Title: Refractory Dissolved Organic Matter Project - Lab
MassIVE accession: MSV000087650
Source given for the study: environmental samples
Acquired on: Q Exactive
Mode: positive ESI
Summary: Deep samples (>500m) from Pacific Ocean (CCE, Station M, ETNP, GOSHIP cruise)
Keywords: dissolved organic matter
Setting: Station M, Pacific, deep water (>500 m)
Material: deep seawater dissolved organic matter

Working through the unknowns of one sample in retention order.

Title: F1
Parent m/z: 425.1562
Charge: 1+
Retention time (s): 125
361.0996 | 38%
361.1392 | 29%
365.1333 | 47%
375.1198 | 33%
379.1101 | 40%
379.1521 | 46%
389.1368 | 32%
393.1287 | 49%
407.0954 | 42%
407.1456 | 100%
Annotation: Neutral losses: H2O to 407.1456, CH4O to 393.1287, C2H4O2 to 365.1333, CH2O2 + H2O to 361.1392.

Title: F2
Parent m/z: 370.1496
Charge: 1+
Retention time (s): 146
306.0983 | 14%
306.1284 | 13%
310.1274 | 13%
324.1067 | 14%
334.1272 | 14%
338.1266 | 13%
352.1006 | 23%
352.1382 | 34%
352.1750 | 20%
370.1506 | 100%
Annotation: Neutral losses: H2O to 352.1382, 2 H2O to 334.1272, C2H6O to 324.1067, C2H4O2 to 310.1274.

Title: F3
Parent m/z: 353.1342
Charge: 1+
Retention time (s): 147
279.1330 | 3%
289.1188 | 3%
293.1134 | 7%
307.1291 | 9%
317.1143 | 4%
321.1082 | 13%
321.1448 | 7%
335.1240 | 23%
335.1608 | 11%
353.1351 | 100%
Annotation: Neutral losses: H2O to 335.1240, CH4O to 321.1082, CH2O2 to 307.1291, C2H4O2 to 293.1134.

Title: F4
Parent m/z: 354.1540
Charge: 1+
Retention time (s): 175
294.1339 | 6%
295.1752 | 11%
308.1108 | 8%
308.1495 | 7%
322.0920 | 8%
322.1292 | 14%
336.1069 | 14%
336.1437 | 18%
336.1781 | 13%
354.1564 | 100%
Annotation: Ion formula C17H24NO7+; adduct and structure open.

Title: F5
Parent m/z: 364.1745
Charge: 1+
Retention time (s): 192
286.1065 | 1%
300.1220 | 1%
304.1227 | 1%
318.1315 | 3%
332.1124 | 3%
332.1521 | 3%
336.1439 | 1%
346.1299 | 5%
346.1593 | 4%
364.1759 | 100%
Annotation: Neutral losses: C2H6O to 318.1315.

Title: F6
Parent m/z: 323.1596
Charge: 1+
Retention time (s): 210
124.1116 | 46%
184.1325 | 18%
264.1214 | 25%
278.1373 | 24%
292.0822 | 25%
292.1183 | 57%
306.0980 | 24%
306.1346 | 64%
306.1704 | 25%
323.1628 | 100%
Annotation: Neutral losses: CH3NO to 278.1373. Low-mass fragments fit 124.1116 C8H14N+.

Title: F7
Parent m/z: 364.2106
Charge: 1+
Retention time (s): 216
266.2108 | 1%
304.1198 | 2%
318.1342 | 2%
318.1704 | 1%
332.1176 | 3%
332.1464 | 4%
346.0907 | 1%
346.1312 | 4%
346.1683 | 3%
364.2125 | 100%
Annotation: Best ion formula, uncertain: C20H30NO5+. This scan alone may not settle the call.

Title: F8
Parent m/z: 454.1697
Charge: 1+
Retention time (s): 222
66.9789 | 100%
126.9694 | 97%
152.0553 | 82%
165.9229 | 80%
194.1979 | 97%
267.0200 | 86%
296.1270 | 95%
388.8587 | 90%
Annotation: Best ion formula, uncertain: C21H28NO10+. Another ion of the same compound would help confirm this.

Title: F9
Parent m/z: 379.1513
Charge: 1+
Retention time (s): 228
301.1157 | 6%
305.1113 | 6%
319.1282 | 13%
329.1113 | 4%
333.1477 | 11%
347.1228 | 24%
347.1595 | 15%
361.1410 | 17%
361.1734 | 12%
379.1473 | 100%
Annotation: Neutral losses: H2O to 361.1410.

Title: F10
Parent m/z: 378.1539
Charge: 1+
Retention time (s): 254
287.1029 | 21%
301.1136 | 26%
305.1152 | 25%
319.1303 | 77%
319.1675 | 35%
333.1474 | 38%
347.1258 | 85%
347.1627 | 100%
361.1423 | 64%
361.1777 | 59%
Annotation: Best ion formula, uncertain: C19H24NO7+. Much of the strong signal is not assigned to this ion.

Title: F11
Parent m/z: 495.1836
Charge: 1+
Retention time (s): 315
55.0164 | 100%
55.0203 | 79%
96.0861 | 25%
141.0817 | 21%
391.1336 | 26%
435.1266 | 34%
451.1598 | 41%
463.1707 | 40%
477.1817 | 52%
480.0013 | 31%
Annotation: Best ion formula, uncertain: C24H31O11+. This scan alone may not settle the call.

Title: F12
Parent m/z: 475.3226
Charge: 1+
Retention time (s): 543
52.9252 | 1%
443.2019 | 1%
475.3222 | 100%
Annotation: Best ion formula, uncertain: C23H48NaO8+. Another ion of the same compound would help confirm this.

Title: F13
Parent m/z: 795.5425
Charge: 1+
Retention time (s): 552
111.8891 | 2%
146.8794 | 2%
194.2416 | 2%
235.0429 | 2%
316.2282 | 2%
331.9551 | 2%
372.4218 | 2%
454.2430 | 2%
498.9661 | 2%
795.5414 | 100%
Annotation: Best ion formula, uncertain: C39H80NaO14+. Another ion of the same compound would help confirm this.

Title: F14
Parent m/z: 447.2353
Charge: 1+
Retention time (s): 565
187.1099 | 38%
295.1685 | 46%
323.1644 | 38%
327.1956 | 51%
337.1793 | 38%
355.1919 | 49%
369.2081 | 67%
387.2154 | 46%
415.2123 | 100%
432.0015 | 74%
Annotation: Unassigned.

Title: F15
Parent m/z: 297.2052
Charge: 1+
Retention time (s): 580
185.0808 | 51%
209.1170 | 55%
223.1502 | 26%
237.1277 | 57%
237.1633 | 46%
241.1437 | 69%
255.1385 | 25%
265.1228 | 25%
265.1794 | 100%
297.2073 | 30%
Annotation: Best ion formula, uncertain: C17H29O4+.
